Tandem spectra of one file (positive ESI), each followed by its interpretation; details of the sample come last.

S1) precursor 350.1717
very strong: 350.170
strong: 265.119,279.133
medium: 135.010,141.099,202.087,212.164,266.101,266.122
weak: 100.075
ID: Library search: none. No formula scored well. Fragments with one fitting formula: 100.075 C5H10NO+. Eluted at 1093 s. CE 26.

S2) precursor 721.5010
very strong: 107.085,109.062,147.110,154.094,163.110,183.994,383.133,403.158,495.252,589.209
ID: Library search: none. No formula scored well. Fragments with one fitting formula: 163.110 C11H15O+. Eluted at 1093 s. CE 55.

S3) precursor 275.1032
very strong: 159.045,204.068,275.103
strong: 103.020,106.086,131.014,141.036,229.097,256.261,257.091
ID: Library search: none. No formula scored well. Precursor loses H2O to 257.091, CH2O2 to 229.097. Fragments with one fitting formula: 106.086 C4H12NO2+. Eluted at 1095 s. CE 20.

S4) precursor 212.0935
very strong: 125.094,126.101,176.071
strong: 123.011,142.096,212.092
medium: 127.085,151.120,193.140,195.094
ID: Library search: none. No formula scored well. Fragments with one fitting formula: 126.101 C6H12N3+. Eluted at 1096 s. CE 14.5.

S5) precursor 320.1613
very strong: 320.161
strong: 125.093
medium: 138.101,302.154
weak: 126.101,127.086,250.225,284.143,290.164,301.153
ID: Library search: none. No formula scored well. Fragments with one fitting formula: 126.101 C6H12N3+. Eluted at 1097 s. CE 23.

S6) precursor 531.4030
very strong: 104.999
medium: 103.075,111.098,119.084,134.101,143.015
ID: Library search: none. Ranked ion formulas (unconfirmed): C30H59O5S+, score 0.23. Eluted at 1097 s. CE 40.

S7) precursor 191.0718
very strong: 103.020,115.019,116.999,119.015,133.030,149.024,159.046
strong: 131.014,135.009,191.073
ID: Likely iron adduct ion: FeC7H19O2+. A better scan would help confirm this. (p = 0.93). Eluted at 1098 s. CE 13.

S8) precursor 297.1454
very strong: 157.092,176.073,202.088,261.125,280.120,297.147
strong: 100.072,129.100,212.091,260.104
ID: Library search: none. Ranked ion formulas (unconfirmed): C11H25N2O5S+, score 0.26. Precursor loses 2 H2O to 261.125. Eluted at 1098 s. CE 21.

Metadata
Organism or sample type: Homo sapiens
Mass spectrometer: Agilent 6550 QTOF
This injection: material: follicular fluid; method: HILIC positive mode; fertility status: Control; sample source: Follicular fluid
Data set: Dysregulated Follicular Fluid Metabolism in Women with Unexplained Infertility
